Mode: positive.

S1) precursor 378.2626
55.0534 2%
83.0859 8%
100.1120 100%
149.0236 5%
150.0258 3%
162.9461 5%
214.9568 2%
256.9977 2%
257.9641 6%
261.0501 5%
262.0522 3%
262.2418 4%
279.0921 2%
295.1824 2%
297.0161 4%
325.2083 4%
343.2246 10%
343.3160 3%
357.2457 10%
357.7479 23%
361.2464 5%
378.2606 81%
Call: Likely formula C22H35NO4 ([M+H]+, ion C22H36NO4+). Likely class: Benzene and substituted derivatives. (p = 0.87). Eluted at 309 s.
Annotated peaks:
- 83.0859 C6H11+
- 100.1120 C6H14N+
- 149.0236 C8H5O3+
- 343.2246 C22H31O3+ loss of H2O + NH3
- 378.2606 precursor
Ranked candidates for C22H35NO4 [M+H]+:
- CCCCCCCCOC(=O)c1ccccc1C(=O)OCCN(CC)CC 0.17
- other 0.83

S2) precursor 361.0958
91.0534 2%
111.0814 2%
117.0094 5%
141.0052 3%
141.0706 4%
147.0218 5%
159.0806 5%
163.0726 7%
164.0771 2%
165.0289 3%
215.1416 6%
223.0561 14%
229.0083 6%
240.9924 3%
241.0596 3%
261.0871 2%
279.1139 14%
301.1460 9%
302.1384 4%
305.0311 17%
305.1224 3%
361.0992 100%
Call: Precursor loses C4H8 to 305.0311. By mass alone: 141.0706 C11H9+, 111.0814 C7H11O+. Eluted at 281 s.

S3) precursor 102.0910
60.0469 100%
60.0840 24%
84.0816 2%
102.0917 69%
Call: Ion formula probably C5H12NO+. Eluted at 311 s.

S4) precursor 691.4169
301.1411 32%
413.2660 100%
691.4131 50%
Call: The ion is C40H60NaO8+. A better scan would help confirm this. (p = 0.92). Eluted at 308 s.

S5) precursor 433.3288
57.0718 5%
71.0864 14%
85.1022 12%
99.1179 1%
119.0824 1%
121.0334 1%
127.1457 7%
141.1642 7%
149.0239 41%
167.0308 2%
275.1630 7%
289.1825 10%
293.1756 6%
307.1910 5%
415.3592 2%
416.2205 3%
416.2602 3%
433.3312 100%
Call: Likely formula C27H44O4 ([M+H]+, ion C27H45O4+). Likely class: Benzene and substituted derivatives. (p = 0.99). Eluted at 307 s.
Annotated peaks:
- 71.0864 C5H11+
- 85.1022 C6H13+
- 141.1642 C10H21+
- 149.0239 C8H5O3+
- 275.1630 C17H23O3+ loss of C10H22O
- 293.1756 C17H25O4+ loss of C10H20
- 307.1910 C18H27O4+ loss of C9H18
- 433.3312 precursor
Ranked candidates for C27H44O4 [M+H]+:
- 2-O-decyl 1-O-nonyl benzene-1,2-dicarboxylate, CCCCCCCCCCOC(=O)c1ccccc1C(=O)OCCCCCCCCC 0.30
- CC(C)CCCCCCCOC(=O)c1ccccc1C(=O)OCCCCCCC(C)C 0.03
- CC(CCCOC(=O)c1ccccc1C(=O)OCCC(C)CC(C)(C)C)CC(C)(C)C (in silico) 0.03
- other 0.64

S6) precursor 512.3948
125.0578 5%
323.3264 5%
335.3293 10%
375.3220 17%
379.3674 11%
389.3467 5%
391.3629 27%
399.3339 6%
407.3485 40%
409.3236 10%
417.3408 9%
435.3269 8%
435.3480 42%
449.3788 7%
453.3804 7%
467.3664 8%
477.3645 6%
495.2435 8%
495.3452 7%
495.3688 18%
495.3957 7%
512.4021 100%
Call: Precursor loses NH3 to 495.3688. Eluted at 307 s.

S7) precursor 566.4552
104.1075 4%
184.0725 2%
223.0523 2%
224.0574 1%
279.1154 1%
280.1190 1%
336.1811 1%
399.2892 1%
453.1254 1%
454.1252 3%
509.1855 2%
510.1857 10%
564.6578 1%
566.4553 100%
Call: Ion formula probably C30H65NO6P+. Eluted at 282 s.

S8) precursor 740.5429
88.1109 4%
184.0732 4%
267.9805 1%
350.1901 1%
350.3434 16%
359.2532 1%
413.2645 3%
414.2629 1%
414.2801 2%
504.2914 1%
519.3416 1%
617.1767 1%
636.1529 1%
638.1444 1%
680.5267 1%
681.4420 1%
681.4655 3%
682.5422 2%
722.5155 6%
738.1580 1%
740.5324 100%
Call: Precursor loses C3H9N to 681.4655. By mass alone: 88.1109 C5H14N+. Eluted at 313 s.

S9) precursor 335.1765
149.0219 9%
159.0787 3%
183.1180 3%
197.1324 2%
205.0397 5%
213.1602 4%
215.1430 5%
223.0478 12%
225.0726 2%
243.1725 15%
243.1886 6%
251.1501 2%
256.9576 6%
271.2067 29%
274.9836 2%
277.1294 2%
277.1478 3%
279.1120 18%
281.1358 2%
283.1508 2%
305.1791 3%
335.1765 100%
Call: Precursor loses C4H8 to 279.1120. Eluted at 281 s.

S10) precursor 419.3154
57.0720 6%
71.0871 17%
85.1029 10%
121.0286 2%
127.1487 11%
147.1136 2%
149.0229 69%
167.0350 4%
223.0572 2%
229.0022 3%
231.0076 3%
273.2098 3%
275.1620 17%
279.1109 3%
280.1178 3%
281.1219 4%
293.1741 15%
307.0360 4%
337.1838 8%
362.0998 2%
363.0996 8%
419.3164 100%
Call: Likely formula C26H42O4 ([M+H]+, ion C26H43O4+). A better scan would help confirm this. (p = 0.83). Eluted at 281 s.
Annotated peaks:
- 127.1487 C9H19+
- 149.0229 C8H5O3+
- 275.1620 C17H23O3+ loss of C9H20O
- 293.1741 C17H25O4+ loss of C9H18
- 419.3164 precursor
Ranked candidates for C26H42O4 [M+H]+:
- bis(4,5-dimethylheptyl) benzene-1,2-dicarboxylate, CCC(C)C(C)CCCOC(=O)c1ccccc1C(=O)OCCCC(C)C(C)CC 0.04
- bis(3,4,4-trimethylhexyl) benzene-1,2-dicarboxylate, CCC(C)(C)C(C)CCOC(=O)c1ccccc1C(=O)OCCC(C)C(C)(C)CC 0.04
- Bis(3,5,5-trimethylhexyl) phthalate, CC(CCOC(=O)c1ccccc1C(=O)OCCC(C)CC(C)(C)C)CC(C)(C)C 0.03
- other 0.89

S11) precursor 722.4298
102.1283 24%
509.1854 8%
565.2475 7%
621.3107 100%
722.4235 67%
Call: Candidate ion formulas, none certain: C35H64NO14+ 0.15. By mass alone: 102.1283 C6H16N+. Eluted at 285 s.

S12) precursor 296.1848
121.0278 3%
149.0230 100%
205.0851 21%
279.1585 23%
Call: [M+NH4]+ of C16H22O4; a weak lead is Dibutyl phthalate, CCCCOC(=O)c1ccccc1C(=O)OCCCC or something close to it. Likely class: Benzene and substituted derivatives. (p = 0.53). Eluted at 306 s.
Annotated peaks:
- 149.0230 C8H5O3+ loss of C8H21NO
- 279.1585 C16H23O4+ loss of NH3
Ranked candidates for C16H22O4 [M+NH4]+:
- Dibutyl phthalate, CCCCOC(=O)c1ccccc1C(=O)OCCCC 0.53
- Diisobutyl phthalate, CC(C)COC(=O)c1ccccc1C(=O)OCC(C)C 0.03
- other 0.44

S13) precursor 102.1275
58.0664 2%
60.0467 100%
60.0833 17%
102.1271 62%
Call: Ion formula probably C6H16N+. Eluted at 301 s.

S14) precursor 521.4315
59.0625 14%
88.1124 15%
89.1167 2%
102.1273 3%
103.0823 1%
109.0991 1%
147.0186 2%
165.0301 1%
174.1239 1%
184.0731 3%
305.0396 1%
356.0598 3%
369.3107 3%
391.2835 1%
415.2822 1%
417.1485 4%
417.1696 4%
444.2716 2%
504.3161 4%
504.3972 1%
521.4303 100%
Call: Ion formula probably C31H57N2O4+. A better scan would help confirm this. Eluted at 305 s.

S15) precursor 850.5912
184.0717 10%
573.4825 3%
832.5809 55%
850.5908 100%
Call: A weak lead: PC 40:6;O, C48H84NO9P, [M+H]+. A better scan would help confirm this. (p = 0.62). Eluted at 310 s.
Annotated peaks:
- 184.0717 C5H15NO4P+
- 832.5809 C48H83NO8P+ loss of H2O
- 850.5908 precursor

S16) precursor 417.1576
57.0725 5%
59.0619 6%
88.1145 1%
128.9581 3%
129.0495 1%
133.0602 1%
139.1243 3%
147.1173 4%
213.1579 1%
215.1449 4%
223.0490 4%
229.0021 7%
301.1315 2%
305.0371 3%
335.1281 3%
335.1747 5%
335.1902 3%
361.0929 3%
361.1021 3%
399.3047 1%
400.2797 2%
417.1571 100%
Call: Precursor loses C4H8 to 361.0929. By mass alone: 147.1173 C11H15+. Eluted at 315 s.

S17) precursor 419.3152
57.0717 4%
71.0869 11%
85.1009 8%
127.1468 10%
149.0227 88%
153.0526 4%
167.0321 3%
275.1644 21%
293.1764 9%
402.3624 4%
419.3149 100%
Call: [M+H]+ of C26H42O4; probably Diisononyl phthalate, CC(C)CCCCCCOC(=O)c1ccccc1C(=O)OCCCCCCC(C)C or a near isomer. Likely class: Benzene and substituted derivatives. (p = 0.76). Eluted at 301 s.
Annotated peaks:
- 85.1009 C6H13+
- 127.1468 C9H19+
- 149.0227 C8H5O3+
- 275.1644 C17H23O3+ loss of C9H20O
- 419.3149 precursor
Ranked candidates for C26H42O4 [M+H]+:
- Diisononyl phthalate, CC(C)CCCCCCOC(=O)c1ccccc1C(=O)OCCCCCCC(C)C 0.76
- Bis(3,5,5-trimethylhexyl) phthalate, CC(CCOC(=O)c1ccccc1C(=O)OCCC(C)CC(C)(C)C)CC(C)(C)C 0.08
- other 0.16

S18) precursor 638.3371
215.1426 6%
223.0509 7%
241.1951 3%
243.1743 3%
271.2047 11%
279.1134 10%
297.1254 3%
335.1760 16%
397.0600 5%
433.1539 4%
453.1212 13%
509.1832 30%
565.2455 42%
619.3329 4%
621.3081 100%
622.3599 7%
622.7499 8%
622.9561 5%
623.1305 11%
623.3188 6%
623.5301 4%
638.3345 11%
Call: Ion formula probably C33H54NO7P2+. (p = 0.59). Eluted at 289 s.
Annotated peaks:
- 215.1426 C15H19O+
- 223.0509 C11H12O3P+
- 271.2047 C19H27O+
- 397.0600 C17H19O7P2+
- 453.1212 C21H27O7P2+ loss of C12H27N
- 509.1832 C25H35O7P2+ loss of C8H19N
- 565.2455 C29H43O7P2+ loss of C4H11N
- 621.3081 C33H51O7P2+ loss of NH3
- 638.3345 precursor
Ranked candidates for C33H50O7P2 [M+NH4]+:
- CC(C)(C)c1ccc(OP2OCC3(CO2)COP(=O)(Oc2ccc(C(C)(C)C)cc2C(C)(C)C)OC3)c(C(C)(C)C)c1 0.39
- other 0.61

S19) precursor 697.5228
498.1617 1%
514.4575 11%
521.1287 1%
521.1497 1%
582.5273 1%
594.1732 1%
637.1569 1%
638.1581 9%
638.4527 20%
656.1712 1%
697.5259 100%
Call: Probably SM 32:1;O2, C37H75N2O6P, as [M+Na]+. (p = 0.85). Eluted at 312 s.
Annotated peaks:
- 638.4527 C34H66NNaO6P+ loss of C3H9N
- 697.5259 precursor

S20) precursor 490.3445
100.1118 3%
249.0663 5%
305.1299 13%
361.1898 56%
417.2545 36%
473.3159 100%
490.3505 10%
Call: Ion formula probably C29H49NO3P+. Likely class: Benzene and substituted derivatives. (p = 0.78). Eluted at 282 s.
Annotated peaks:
- 249.0663 C13H14O3P+
- 305.1299 C17H22O3P+ loss of C12H27N
- 361.1898 C21H30O3P+ loss of C8H19N
- 417.2545 C25H38O3P+ loss of C4H11N
- 473.3159 C29H46O3P+ loss of NH3
Ranked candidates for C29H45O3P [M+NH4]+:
- bis(2,4-ditert-butylphenyl) methyl phosphite, COP(Oc1ccc(C(C)(C)C)cc1C(C)(C)C)Oc1ccc(C(C)(C)C)cc1C(C)(C)C 0.30
- CC(C)(C)c1ccc(OP(C)(=O)Oc2ccc(C(C)(C)C)cc2C(C)(C)C)c(C(C)(C)C)c1 0.11
- other 0.59

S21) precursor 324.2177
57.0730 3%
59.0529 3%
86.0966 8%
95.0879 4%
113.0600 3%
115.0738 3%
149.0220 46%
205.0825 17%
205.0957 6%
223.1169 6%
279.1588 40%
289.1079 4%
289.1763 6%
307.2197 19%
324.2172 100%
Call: The ion is C18H30NO4+. A better scan would help confirm this. (p = 0.96). Eluted at 306 s.
Annotated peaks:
- 86.0966 C5H12N+
- 113.0600 C6H9O2+
- 149.0220 C8H5O3+ loss of C10H25NO
- 279.1588 C16H23O4+ loss of C2H7N
- 324.2172 precursor

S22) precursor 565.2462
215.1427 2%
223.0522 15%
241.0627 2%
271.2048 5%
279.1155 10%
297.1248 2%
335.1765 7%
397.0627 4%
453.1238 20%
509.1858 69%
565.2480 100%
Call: Ion formula probably C29H43O7P2+. (p = 0.58). Eluted at 286 s.
Annotated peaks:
- 271.2048 C19H27O+
- 453.1238 C21H27O7P2+ loss of C8H16
- 509.1858 C25H35O7P2+ loss of C4H8
- 565.2480 precursor

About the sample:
Organism: Mus musculus
Study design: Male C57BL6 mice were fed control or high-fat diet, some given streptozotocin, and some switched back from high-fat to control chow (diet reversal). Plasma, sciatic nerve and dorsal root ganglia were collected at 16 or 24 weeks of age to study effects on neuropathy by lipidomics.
Time: 16 weeks of age
Strain: C57BL/6
Material: plasma
Treatment: high-fat diet plus streptozotocin
Study: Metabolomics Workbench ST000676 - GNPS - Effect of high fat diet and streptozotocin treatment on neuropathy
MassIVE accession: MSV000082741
